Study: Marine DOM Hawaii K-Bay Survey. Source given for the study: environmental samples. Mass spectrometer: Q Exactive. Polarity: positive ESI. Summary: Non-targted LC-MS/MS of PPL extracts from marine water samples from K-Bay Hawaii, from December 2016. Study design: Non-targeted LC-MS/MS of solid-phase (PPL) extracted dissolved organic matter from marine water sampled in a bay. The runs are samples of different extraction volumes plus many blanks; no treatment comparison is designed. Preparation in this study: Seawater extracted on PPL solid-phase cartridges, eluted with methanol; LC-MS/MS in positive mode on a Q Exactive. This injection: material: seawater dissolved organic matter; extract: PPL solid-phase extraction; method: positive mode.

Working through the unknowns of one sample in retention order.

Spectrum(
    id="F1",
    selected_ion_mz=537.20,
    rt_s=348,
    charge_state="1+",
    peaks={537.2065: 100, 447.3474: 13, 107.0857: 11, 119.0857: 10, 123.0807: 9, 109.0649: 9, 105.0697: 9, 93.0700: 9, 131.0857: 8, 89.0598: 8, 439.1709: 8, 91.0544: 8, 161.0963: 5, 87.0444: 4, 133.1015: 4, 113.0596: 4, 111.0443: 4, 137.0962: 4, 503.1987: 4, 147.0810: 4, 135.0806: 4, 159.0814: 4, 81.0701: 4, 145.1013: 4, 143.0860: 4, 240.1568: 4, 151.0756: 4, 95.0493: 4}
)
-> By mass alone: 145.1013 C11H13+, 143.0860 C11H11+, 137.0962 C9H13O+, 135.0806 C9H11O+, 133.1015 C10H13+, 131.0857 C10H11+, 123.0807 C8H11O+, 119.0857 C9H11+, 111.0443 C6H7O2+, 109.0649 C7H9O+, 107.0857 C8H11+, 105.0697 C8H9+, 95.0493 C6H7O+, 93.0700 C7H9+, 91.0544 C7H7+, 89.0598 C4H9O2+, 87.0444 C4H7O2+, 81.0701 C6H9+. Possible markers: 91.0544 (benzyl or tropylium), 89.0598 (polyethylene glycol unit).

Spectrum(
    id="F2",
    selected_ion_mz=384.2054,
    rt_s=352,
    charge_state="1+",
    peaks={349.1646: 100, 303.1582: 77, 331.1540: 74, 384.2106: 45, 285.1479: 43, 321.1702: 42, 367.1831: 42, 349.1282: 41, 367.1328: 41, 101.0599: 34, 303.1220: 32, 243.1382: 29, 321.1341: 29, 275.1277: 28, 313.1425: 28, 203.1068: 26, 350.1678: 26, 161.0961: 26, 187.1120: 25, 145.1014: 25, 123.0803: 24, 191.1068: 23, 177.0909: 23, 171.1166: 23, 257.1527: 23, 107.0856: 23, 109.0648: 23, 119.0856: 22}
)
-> By mass alone: 171.1166 C13H15+, 145.1014 C11H13+, 119.0856 C9H11+, 109.0648 C7H9O+, 107.0856 C8H11+, 101.0599 C5H9O2+.

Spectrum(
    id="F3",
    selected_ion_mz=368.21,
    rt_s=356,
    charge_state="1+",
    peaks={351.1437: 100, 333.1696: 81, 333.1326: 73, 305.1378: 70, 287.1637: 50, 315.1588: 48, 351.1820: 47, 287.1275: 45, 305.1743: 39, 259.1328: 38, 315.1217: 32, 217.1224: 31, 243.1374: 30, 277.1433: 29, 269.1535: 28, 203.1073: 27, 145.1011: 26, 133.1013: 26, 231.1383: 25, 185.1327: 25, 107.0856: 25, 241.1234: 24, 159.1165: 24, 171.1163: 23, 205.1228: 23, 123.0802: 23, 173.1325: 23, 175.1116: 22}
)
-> By mass alone: 173.1325 C13H17+, 171.1163 C13H15+, 159.1165 C12H15+, 145.1011 C11H13+, 133.1013 C10H13+, 107.0856 C8H11+.
